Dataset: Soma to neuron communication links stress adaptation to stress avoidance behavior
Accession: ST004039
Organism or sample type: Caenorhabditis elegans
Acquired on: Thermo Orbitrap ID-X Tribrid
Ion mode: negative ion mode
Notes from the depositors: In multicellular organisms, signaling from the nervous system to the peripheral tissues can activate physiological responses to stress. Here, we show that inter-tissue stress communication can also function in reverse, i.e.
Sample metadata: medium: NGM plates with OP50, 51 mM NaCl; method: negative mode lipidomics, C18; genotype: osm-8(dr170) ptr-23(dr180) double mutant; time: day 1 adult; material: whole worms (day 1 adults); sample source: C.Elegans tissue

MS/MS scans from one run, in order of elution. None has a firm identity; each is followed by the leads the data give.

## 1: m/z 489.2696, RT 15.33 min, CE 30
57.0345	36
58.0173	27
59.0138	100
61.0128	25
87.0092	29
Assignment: Best ion formula, uncertain: C24H41O10-. This scan alone may not settle the call. The spectrum may be mixed.
Fragment ions: 57.0345 C3H5O-; 59.0138 C2H3O2-; 87.0092 C3H3O3-

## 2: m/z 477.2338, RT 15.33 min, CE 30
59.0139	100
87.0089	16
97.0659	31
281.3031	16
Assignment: Best ion formula, uncertain: C22H37O11-.
Fragment ions: 59.0139 C2H3O2-; 87.0089 C3H3O3-; 97.0659 C6H9O-

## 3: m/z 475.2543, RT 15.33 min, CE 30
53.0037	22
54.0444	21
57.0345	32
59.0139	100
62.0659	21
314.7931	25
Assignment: Best ion formula, uncertain: C23H39O10-. This scan alone may not settle the call.
Fragment ions: 53.0037 C3HO-; 57.0345 C3H5O-; 59.0139 C2H3O2-

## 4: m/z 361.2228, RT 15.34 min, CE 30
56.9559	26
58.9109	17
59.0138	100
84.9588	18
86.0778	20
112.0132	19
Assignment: Ion formula C18H33O7-; adduct and structure open. This scan alone may not settle the call. The spectrum may be mixed.
Fragment ions: 59.0138 C2H3O2-

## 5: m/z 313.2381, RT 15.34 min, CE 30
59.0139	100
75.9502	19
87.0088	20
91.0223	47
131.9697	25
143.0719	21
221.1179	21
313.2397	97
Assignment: Best ion formula, uncertain: C18H33O4-. The spectrum may be mixed.
Fragment ions: 59.0139 C2H3O2-; 87.0088 C3H3O3-; 143.0719 C7H11O3- loss of C11H22O; 313.2397 precursor

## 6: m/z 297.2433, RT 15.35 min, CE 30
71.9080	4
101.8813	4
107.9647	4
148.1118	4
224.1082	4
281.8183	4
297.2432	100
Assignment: Best ion formula, uncertain: C18H33O3-.

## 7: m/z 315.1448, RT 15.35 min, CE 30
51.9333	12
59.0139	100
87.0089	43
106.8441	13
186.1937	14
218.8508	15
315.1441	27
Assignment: Ion formula C15H23O7-; adduct and structure open. This scan alone may not settle the call.
Fragment ions: 59.0139 C2H3O2-; 87.0089 C3H3O3-; 315.1441 precursor

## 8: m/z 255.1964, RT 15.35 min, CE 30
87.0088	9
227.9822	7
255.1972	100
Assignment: Ion formula C15H27O3-; adduct and structure open. This scan alone may not settle the call. The spectrum may be mixed.
Fragment ions: 87.0088 C3H3O3- loss of C12H24; 255.1972 precursor

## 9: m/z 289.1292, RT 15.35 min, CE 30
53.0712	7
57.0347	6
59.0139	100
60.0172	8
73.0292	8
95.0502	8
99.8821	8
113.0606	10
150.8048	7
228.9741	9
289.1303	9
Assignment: Best ion formula, uncertain: C13H21O7-.
Fragment ions: 57.0347 C3H5O-; 59.0139 C2H3O2-; 73.0292 C3H5O2-; 95.0502 C6H7O- loss of C7H14O6; 113.0606 C6H9O2- loss of C7H12O5; 289.1303 precursor

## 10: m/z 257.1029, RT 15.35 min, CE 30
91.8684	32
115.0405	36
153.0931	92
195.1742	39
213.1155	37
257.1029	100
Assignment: Best ion formula, uncertain: C12H17O6-. The spectrum may be mixed.
Structure candidates for C12H18O6 [M-H]-, most likely first: CC1(C(=O)O)OC2(CCCCC2)OC1(C)C(=O)O, p=5%; 2,6-diacetyl-3-methylheptanedioic acid, CC(=O)C(CCC(C)C(C(C)=O)C(=O)O)C(=O)O, p=4%; 5-acetyl-8-acetyloxy-8-oxooctanoic acid, CC(=O)OC(=O)CCC(CCCC(=O)O)C(C)=O, p=3%; not listed, p=88%
Fragment ions: 115.0405 C5H7O3- loss of C7H10O3; 153.0931 C9H13O2- loss of C3H4O4; 257.1029 precursor

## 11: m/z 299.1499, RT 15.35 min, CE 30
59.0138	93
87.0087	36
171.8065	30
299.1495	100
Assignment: Best ion formula, uncertain: C15H23O6-. The spectrum may be mixed.
Fragment ions: 59.0138 C2H3O2-; 87.0087 C3H3O3-; 299.1495 precursor

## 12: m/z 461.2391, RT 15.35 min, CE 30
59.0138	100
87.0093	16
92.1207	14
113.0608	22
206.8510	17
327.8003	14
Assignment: Best ion formula, uncertain: C22H37O10-.
Fragment ions: 59.0138 C2H3O2-; 87.0093 C3H3O3-; 113.0608 C6H9O2-

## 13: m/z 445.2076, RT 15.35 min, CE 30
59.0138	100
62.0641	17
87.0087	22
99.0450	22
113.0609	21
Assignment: Best ion formula, uncertain: C21H33O10-. The spectrum may be mixed.
Fragment ions: 59.0138 C2H3O2-; 87.0087 C3H3O3-; 99.0450 C5H7O2-; 113.0609 C6H9O2-

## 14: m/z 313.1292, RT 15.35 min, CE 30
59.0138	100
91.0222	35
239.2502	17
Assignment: Best ion formula, uncertain: C15H21O7-. This scan alone may not settle the call. The spectrum may be mixed.
Fragment ions: 59.0138 C2H3O2-

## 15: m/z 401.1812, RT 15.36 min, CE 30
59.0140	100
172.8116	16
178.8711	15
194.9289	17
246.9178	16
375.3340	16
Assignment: Best ion formula, uncertain: C19H29O9-. The spectrum may be mixed.
Fragment ions: 59.0140 C2H3O2-

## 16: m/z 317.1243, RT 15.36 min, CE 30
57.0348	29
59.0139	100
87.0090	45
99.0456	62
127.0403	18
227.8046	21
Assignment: Best ion formula, uncertain: C14H21O8-. The spectrum may be mixed.
Fragment ions: 57.0348 C3H5O-; 59.0139 C2H3O2-; 87.0090 C3H3O3-; 99.0456 C5H7O2-; 127.0403 C6H7O3- loss of C8H14O5

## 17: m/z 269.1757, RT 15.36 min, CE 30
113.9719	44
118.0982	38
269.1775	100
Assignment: Best ion formula, uncertain: C15H25O4-. This scan alone may not settle the call. The spectrum may be mixed.

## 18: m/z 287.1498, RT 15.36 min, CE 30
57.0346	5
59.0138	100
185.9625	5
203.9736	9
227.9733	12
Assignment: Best ion formula, uncertain: C14H23O6-. The spectrum may be mixed.
Fragment ions: 57.0346 C3H5O-; 59.0138 C2H3O2-

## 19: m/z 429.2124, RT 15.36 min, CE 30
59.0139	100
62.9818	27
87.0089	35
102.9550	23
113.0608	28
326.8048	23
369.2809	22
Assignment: Best ion formula, uncertain: C21H33O9-. The spectrum may be mixed.
Fragment ions: 59.0139 C2H3O2-; 87.0089 C3H3O3-; 113.0608 C6H9O2-

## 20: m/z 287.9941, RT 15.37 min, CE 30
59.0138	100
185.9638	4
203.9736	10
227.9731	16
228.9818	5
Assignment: Losses from the precursor: C2H4O2 to 227.9731. Candidate ion formulas, none certain: C8H8N3O5P2-, score 0.56. The first would be C8H9N3O5P2 as [M-H]-. Assuming C8H8N3O5P2-: peaks explained: 227.9731 C6H4N3O3P2-, 203.9736 C4H4N3O3P2-, 59.0138 C2H3O2-. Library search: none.

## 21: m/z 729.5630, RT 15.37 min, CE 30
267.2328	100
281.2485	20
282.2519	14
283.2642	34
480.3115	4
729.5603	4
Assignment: Likely the lipid PE O-36:2 (C41H80NO7P, [M-H]-). The selected precursor is its M+1 isotope peak.

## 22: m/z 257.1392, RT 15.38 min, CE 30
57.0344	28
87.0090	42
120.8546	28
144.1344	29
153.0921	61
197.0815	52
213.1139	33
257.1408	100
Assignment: Best ion formula, uncertain: C13H21O5-. The spectrum may be mixed.
Structure candidates for C13H22O5 [M-H]-, most likely first: propyl 6-(2-methyl-1,3-dioxolan-2-yl)-3-oxohexanoate, CCCOC(=O)CC(=O)CCCC1(C)OCCO1, p=10%; not listed, p=90%
Fragment ions: 57.0344 C3H5O-; 87.0090 C3H3O3- loss of C10H18O2; 153.0921 C9H13O2- loss of C4H8O3; 197.0815 C10H13O4- loss of C3H8O; 213.1139 C11H17O4- loss of C2H4O; 257.1408 precursor

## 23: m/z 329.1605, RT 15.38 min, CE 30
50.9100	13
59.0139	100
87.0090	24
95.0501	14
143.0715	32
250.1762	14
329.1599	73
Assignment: Ion formula C16H25O7-; adduct and structure open. This scan alone may not settle the call. The spectrum may be mixed.
Fragment ions: 59.0139 C2H3O2-; 87.0090 C3H3O3-; 95.0501 C6H7O-; 143.0715 C7H11O3- loss of C9H14O4; 329.1599 precursor

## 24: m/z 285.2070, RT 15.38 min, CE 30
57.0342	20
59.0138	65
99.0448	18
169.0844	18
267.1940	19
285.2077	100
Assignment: Likely formula C16H30O4 ([M-H]-, ion C16H29O4-). The spectrum may be mixed.
Fragment ions: 57.0342 C3H5O-; 59.0138 C2H3O2-; 99.0448 C5H7O2- loss of C11H22O2; 285.2077 precursor

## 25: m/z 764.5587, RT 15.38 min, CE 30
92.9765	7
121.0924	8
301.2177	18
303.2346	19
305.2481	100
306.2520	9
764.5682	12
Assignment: Likely formula C44H80NO7P ([M-H]-, ion C44H79NO7P-). Class: Glycerophospholipids.
Fragment ions: 301.2177 C20H29O2-; 305.2481 C20H33O2-; 764.5682 precursor

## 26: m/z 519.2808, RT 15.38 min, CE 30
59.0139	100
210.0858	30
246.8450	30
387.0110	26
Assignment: Best ion formula, uncertain: C25H43O11-. This scan alone may not settle the call. The spectrum may be mixed.
Fragment ions: 59.0139 C2H3O2-

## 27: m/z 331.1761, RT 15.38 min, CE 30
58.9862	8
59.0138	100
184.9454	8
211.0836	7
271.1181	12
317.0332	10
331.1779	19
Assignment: Ion formula C16H27O7-; adduct and structure open. This scan alone may not settle the call. The spectrum may be mixed.
Fragment ions: 59.0138 C2H3O2-; 271.1181 C13H19O6- loss of C3H8O; 331.1779 precursor

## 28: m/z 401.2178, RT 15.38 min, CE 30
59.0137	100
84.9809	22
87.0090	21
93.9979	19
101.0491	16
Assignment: Best ion formula, uncertain: C20H33O8-. The spectrum may be mixed.
Fragment ions: 59.0137 C2H3O2-; 87.0090 C3H3O3-

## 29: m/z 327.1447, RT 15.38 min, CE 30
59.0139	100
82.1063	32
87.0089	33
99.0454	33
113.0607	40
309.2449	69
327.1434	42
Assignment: Best ion formula, uncertain: C16H23O7-. This scan alone may not settle the call. The spectrum may be mixed.
Fragment ions: 59.0139 C2H3O2-; 87.0089 C3H3O3-; 99.0454 C5H7O2-; 113.0607 C6H9O2-; 327.1434 precursor
